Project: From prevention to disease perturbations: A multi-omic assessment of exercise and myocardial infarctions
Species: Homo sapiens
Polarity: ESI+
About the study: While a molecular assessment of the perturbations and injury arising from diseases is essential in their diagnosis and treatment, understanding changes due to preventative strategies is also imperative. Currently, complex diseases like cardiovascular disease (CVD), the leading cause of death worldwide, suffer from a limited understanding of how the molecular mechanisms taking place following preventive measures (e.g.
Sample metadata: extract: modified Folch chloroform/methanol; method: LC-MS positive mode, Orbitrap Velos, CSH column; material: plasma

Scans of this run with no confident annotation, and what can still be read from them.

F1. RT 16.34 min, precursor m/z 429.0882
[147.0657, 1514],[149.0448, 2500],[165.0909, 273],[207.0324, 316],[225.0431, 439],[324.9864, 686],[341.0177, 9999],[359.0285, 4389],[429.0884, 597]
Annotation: Reads as siloxane background ion.

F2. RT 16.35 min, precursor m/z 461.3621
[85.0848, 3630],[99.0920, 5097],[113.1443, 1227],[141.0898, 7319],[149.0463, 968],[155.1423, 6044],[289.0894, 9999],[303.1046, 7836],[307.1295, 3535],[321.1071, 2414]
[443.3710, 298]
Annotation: Composition C29H49O4+; not identified further. A better scan would help confirm this. Some main peaks are unassigned, so the spectrum may be mixed.

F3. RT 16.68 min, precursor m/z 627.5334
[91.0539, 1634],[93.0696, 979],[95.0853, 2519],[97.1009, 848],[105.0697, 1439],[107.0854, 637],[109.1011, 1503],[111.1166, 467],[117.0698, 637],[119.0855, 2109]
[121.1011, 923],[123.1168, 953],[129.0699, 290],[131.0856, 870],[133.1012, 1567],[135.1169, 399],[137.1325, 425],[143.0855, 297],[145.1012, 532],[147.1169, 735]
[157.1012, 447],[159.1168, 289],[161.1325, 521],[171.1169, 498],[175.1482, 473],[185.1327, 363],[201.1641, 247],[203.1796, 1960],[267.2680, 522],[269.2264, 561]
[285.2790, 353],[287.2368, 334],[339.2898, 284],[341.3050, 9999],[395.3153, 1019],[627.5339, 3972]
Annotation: Ion formula probably C41H71O4+.
Assigned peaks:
  91.0539 C7H7+
  93.0696 C7H9+
  95.0853 C7H11+
  97.1009 C7H13+
  105.0697 C8H9+
  107.0854 C8H11+
  109.1011 C8H13+
  111.1166 C8H15+
  117.0698 C9H9+
  119.0855 C9H11+
  121.1011 C9H13+
  123.1168 C9H15+
  131.0856 C10H11+
  133.1012 C10H13+
  137.1325 C10H17+
  145.1012 C11H13+
  147.1169 C11H15+
  157.1012 C12H13+
  161.1325 C12H17+
  171.1169 C13H15+
  175.1482 C13H19+
  203.1796 C15H23+
  267.2680 C18H35O+
  269.2264 C20H29+
  341.3050 C21H41O3+
  395.3153 C24H43O4+
  627.5339 C41H71O4+ (precursor)

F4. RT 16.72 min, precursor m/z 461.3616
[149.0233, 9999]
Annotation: [M+H]+ of C29H48O4; a weak lead is 1-O-decyl 2-O-(9-methyldecyl) benzene-1,2-dicarboxylate, CCCCCCCCCCOC(=O)c1ccccc1C(=O)OCCCCCCCCC(C)C or something close to it. Class: Benzene and substituted derivatives.
Assigned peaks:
  149.0233 C8H5O3+
Structure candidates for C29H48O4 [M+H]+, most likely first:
  1-O-decyl 2-O-undecyl benzene-1,2-dicarboxylate, CCCCCCCCCCCOC(=O)c1ccccc1C(=O)OCCCCCCCCCC, p=25%
  CCCCCCCCCCCCCCOC(=O)c1ccccc1C(=O)OC(C(C)C)C(C)C, p=4%
  2-O-heptan-2-yl 1-O-tetradecyl benzene-1,2-dicarboxylate, CCCCCCCCCCCCCCOC(=O)c1ccccc1C(=O)OC(C)CCCCC, p=3%
  1-O-decyl 2-O-(9-methyldecyl) benzene-1,2-dicarboxylate, CCCCCCCCCCOC(=O)c1ccccc1C(=O)OCCCCCCCCC(C)C, p=3%
  not listed, p=65%

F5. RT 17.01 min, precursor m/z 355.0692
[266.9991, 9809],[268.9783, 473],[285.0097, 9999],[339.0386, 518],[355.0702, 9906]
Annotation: Reads as siloxane background ion.

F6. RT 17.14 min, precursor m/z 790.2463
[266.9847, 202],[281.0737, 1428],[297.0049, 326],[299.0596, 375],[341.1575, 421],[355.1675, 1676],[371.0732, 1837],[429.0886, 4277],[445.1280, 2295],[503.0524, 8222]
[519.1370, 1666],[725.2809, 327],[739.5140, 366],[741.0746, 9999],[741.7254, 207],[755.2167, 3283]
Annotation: Reads as siloxane background ion. A better scan would help confirm this.

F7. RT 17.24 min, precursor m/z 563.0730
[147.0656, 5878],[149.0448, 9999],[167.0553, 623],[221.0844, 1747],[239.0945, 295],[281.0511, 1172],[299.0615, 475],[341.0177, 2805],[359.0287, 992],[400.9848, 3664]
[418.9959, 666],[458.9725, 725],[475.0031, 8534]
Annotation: Reads as siloxane background ion.

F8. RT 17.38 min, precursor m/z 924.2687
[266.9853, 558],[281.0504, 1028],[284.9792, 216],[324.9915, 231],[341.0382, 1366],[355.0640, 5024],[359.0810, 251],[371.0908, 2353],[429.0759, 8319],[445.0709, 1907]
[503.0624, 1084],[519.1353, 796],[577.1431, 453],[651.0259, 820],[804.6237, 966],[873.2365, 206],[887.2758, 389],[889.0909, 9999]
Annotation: Reads as siloxane background ion. A better scan would help confirm this.

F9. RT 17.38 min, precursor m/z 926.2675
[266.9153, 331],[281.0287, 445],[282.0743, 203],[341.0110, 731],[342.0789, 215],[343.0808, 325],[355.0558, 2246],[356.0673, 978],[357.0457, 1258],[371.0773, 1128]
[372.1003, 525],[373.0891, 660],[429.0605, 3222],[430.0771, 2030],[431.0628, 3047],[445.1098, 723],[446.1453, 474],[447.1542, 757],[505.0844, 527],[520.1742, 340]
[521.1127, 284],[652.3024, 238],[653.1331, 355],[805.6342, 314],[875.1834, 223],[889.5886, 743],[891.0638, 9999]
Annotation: Reads as siloxane background ion. A better scan would help confirm this.

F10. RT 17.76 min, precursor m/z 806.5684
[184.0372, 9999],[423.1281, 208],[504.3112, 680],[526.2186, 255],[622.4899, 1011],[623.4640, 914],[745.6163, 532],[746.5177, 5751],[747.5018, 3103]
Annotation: Ion formula probably C46H81NO8P+. A better scan would help confirm this.
Assigned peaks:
  184.0372 C4H11NO5P+

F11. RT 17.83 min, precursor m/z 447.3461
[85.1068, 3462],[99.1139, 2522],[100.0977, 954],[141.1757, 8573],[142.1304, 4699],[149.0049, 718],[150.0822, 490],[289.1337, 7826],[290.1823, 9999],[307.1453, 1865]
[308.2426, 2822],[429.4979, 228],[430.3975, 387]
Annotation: Ion formula probably C28H47O4+. A better scan would help confirm this. Some main peaks are unassigned, so the spectrum may be mixed.

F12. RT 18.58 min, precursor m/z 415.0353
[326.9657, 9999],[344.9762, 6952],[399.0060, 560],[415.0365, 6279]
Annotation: Reads as inorganic or metal-containing ion.

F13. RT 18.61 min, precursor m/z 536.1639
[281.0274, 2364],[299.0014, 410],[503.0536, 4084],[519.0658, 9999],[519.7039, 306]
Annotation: Reads as siloxane background ion. A better scan would help confirm this.

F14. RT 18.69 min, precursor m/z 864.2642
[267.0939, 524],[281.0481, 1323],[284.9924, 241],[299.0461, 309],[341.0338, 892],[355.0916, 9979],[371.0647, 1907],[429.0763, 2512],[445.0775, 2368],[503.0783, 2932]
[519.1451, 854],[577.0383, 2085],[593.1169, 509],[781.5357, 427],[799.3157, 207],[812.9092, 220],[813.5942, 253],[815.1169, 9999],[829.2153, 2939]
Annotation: Reads as siloxane background ion. A better scan would help confirm this.

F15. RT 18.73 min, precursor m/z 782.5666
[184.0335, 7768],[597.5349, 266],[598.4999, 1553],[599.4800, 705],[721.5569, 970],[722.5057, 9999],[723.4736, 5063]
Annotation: Composition C44H81NO8P+; not identified further. A better scan would help confirm this.

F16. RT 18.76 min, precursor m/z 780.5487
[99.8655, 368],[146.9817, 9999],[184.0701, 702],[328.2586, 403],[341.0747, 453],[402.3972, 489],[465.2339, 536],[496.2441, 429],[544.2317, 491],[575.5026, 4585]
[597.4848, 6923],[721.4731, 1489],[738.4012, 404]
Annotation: Ion C42H80NNaO8P+, likely [M+Na]+ of C42H80NO8P; structure open. Class: Glycerophospholipids.
Assigned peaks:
  146.9817 C2H5NaO4P+
  341.0747 C13H19NaO7P+
  496.2441 C23H40NNaO7P+
